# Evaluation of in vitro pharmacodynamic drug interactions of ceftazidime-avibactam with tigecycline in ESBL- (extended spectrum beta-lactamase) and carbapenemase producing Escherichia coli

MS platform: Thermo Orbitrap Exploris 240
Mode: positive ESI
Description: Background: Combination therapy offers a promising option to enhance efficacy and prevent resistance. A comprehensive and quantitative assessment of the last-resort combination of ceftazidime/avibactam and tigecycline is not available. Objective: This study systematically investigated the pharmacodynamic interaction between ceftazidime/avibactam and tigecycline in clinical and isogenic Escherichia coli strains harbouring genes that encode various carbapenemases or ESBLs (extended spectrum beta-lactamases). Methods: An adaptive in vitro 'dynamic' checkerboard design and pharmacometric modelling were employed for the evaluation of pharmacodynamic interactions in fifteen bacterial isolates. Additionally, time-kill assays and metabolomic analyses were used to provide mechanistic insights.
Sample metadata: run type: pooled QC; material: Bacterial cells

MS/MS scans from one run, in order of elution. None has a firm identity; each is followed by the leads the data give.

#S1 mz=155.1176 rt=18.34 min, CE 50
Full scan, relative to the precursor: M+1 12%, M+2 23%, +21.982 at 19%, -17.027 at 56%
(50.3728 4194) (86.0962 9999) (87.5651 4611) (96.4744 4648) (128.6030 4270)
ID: Ion formula C8H15N2O+; adduct and structure open. A better scan would help confirm this. Much of the strong signal is not assigned to this ion.

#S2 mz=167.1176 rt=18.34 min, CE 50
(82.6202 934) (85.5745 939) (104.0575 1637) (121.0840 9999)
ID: Ion formula probably C9H15N2O+. Possibly formed in the source. Much of the strong signal is not assigned to this ion. The spectrum may be mixed.

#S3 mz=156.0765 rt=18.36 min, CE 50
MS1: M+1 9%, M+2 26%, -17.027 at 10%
(63.1520 1267) (72.2970 1599) (83.0605 2293)(C4H7N2+ loss of C2H3NO2) (90.3992 1586) (110.0711 9999)(C5H8N3+ loss of CH2O2)
(116.8607 1407)
ID: C6H10N3O2+; most likely C6H9N3O2 as [M+H]+. No structure assigned. Confidence 0.83.
Candidates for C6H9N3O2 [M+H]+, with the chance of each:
  histidine, NC(Cc1c[nH]cn1)C(=O)O (34%)
  none of these (66%)

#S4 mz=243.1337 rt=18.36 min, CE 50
(63.9174 1667) (84.0447 1782)(C4H6NO+) (84.0808 7094)(C5H10N+) (84.9187 2021) (86.0966 3881)(C5H12N+)
(98.0596 2993)(C5H8NO+) (98.0962 9999)(C6H12N+) (104.9311 1811) (164.8764 1835)
ID: Ion formula probably C11H19N2O4+. Confidence 0.88. The spectrum may be mixed.

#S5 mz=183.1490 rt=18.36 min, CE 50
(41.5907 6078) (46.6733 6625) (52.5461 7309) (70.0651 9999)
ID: Ion formula C10H19N2O+; adduct and structure open. A better scan would help confirm this. Much of the strong signal is not assigned to this ion. The spectrum may be mixed.

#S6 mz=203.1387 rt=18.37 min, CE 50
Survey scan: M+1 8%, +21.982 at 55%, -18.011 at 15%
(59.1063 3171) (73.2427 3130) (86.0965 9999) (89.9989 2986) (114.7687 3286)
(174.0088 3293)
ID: Ion formula C9H19N2O3+; adduct and structure open.

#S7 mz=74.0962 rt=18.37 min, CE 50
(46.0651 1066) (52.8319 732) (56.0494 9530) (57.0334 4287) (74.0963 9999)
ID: Ion formula probably C4H12N+. The spectrum may be mixed.

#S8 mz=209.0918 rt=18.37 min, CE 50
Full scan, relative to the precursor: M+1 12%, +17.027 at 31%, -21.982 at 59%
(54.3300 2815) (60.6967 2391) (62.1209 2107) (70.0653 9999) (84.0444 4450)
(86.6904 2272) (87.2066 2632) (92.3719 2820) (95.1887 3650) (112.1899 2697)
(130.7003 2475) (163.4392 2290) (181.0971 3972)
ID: Ion formula C10H13N2O3+; adduct and structure open. Much of the strong signal is not assigned to this ion.
